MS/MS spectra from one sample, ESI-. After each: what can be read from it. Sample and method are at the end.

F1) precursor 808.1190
78.958,100 = O3P-
96.968,30 = H2O4P-
134.046,19
158.925,34
197.190,8 = C13H25O-
272.958,12
301.027,30
381.085,11
408.013,9
What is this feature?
Likely Acetyl-CoA, CC(=O)SCCNC(=O)CCNC(=O)C(O)C(C)(C)COP(=O)(O)OP(=O)(O)OCC1OC(n2cnc3c(N)ncnc32)C(O)C1OP(=O)(O)O or a close isomer (C23H38N7O17P3S, [M-H]-). Likely class: Fatty Acyls. Confidence 0.89.
Candidates for C23H38N7O17P3S [M-H]-, with the chance of each: Acetyl-CoA, CC(=O)SCCNC(=O)CCNC(=O)C(O)C(C)(C)COP(=O)(O)OP(=O)(O)OCC1OC(n2cnc3c(N)ncnc32)C(O)C1OP(=O)(O)O (0.27); CC(C)(COP(=O)(O)OP(=O)(O)OCC1OC(n2cnc3c(N)ncnc32)C(O)C1OP(=O)(O)O)C(O)C(=O)NCCC(=O)NCCSCC=O (0.04); CC(=O)SCCNC(=O)CCNC(=O)C(O)C(C)(C)COP(=O)(O)OP(=O)(O)OCC1OC(n2cnc3c(N)ncnc32)C(OP(=O)(O)O)C1O (0.03); none of these (0.66)

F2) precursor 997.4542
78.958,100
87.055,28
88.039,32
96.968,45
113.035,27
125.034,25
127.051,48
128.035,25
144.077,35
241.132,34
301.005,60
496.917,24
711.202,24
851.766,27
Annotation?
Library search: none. No confident formula.

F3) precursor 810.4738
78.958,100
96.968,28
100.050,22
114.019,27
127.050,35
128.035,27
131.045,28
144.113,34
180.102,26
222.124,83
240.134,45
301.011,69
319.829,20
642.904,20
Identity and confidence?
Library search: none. No confident formula.

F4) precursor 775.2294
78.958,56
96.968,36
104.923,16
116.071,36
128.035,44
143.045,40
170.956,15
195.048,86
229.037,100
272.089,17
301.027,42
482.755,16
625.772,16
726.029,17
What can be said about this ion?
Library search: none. No confident formula.

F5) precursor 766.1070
77.006,10 = C2H5OS-
78.958,100 = O3P-
96.968,19 = H2O4P-
134.046,18
158.923,23
280.050,10
301.027,23
339.077,11
408.013,17
Annotation?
Likely Coenzyme a, CC(C)(COP(=O)(O)OP(=O)(O)OCC1OC(n2cnc3c(N)ncnc32)C(O)C1OP(=O)(O)O)C(O)C(=O)NCCC(=O)NCCS or a close isomer (C21H36N7O16P3S, [M-H]-). Likely class: Purine nucleotides. Confidence 0.89.
Candidates for C21H36N7O16P3S [M-H]-, with the chance of each: Coenzyme a, CC(C)(COP(=O)(O)OP(=O)(O)OCC1OC(n2cnc3c(N)ncnc32)C(O)C1OP(=O)(O)O)C(O)C(=O)NCCC(=O)NCCS (0.30); CC(C)(COP(=O)(O)OP(=O)(O)OCC1OC(n2cnc3c(N)ncnc32)C(OP(=O)(O)O)C1O)C(O)C(=O)NCCC(=O)NCCS (0.09); none of these (0.61)

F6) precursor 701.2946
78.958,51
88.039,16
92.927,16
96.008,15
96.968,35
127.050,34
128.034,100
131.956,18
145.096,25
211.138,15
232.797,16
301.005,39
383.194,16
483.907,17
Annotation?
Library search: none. No confident formula.

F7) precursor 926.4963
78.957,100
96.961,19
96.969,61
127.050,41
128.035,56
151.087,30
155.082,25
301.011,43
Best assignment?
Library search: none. No confident formula.

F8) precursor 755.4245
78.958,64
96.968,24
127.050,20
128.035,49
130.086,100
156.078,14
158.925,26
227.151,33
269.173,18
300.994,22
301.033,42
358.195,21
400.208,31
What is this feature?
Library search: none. No confident formula.

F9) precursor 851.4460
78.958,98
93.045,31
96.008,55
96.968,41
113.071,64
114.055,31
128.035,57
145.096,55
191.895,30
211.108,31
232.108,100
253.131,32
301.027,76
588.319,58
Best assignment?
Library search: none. No confident formula.

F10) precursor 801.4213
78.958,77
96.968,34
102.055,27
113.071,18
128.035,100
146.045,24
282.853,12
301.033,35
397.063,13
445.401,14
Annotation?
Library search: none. No confident formula.

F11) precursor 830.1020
78.958,100 = O3P-
96.969,22 = H2O4P-
128.033,11
153.033,9
158.923,16
301.011,30
339.077,11
Best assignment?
Likely Acetyl-CoA, CC(=O)SCCNC(=O)CCNC(=O)C(O)C(C)(C)COP(=O)(O)OP(=O)(O)OCC1OC(n2cnc3c(N)ncnc32)C(O)C1OP(=O)(O)O or a close isomer (C23H38N7O17P3S, [M+Na-2H]-). Another ion of the same compound would help confirm this. Confidence 0.71.

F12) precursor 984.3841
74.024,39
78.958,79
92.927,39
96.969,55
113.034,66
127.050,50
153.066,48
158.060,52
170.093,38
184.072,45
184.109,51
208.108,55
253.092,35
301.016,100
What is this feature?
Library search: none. No confident formula.

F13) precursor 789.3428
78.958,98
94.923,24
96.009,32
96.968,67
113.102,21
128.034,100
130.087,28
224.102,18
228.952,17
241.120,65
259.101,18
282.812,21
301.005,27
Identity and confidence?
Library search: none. No confident formula.

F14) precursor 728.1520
59.013,8 = C2H3O2-
78.958,100 = O3P-
93.879,6
96.968,22 = H2O4P-
113.869,7
127.050,8 = C5H7N2O2-
128.033,13
134.046,8
145.096,11 = C6H13N2O2-
301.011,23
339.077,7
381.085,10
Annotation?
Tentatively 3'-dephospho-acetyl-coenzyme A, CC(=O)SCCNC(=O)CCNC(=O)C(O)C(C)(C)COP(=O)(O)OP(=O)(O)OCC1OC(n2cnc3c(N)ncnc32)C(O)C1O or a related isomer (C23H37N7O14P2S, [M-H]-). Likely class: Fatty Acyls. Confidence 0.52.
Candidates for C23H37N7O14P2S [M-H]-, with the chance of each: 3'-dephospho-acetyl-coenzyme A, CC(=O)SCCNC(=O)CCNC(=O)C(O)C(C)(C)COP(=O)(O)OP(=O)(O)OCC1OC(n2cnc3c(N)ncnc32)C(O)C1O (0.43); none of these (0.57)

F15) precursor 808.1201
78.958,100 = O3P-
96.968,20 = H2O4P-
128.033,10
134.046,19
158.925,25
168.150,6 = C9H18N3-
272.958,9
301.005,16
328.046,6
381.093,7
408.013,15
597.557,6
What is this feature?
Likely Acetyl-CoA, CC(=O)SCCNC(=O)CCNC(=O)C(O)C(C)(C)COP(=O)(O)OP(=O)(O)OCC1OC(n2cnc3c(N)ncnc32)C(O)C1OP(=O)(O)O or a close isomer (C23H38N7O17P3S, [M-H]-). Likely class: Fatty Acyls. Confidence 0.89.
Candidates for C23H38N7O17P3S [M-H]-, with the chance of each: Acetyl-CoA, CC(=O)SCCNC(=O)CCNC(=O)C(O)C(C)(C)COP(=O)(O)OP(=O)(O)OCC1OC(n2cnc3c(N)ncnc32)C(O)C1OP(=O)(O)O (0.27); CC(C)(COP(=O)(O)OP(=O)(O)OCC1OC(n2cnc3c(N)ncnc32)C(O)C1OP(=O)(O)O)C(O)C(=O)NCCC(=O)NCCSCC=O (0.04); CC(=O)SCCNC(=O)CCNC(=O)C(O)C(C)(C)COP(=O)(O)OP(=O)(O)OCC1OC(n2cnc3c(N)ncnc32)C(OP(=O)(O)O)C1O (0.03); none of these (0.66)

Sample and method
Species named by the depositors: Rattus norvegicus
Mass spectrometer: Thermo Q Exactive HF-X Orbitrap
Method: negative ion mode, reversed phase HSS T3
Sample metadata: material: Rat H9C2 cell line; chromatography: Reversed phase; ACQUITY UPLC HSS T3 (100 x 2.1mm,1.8um)
Dataset: The metabolic effects of succinylation and desuccinylation of HADHB at lysine 292
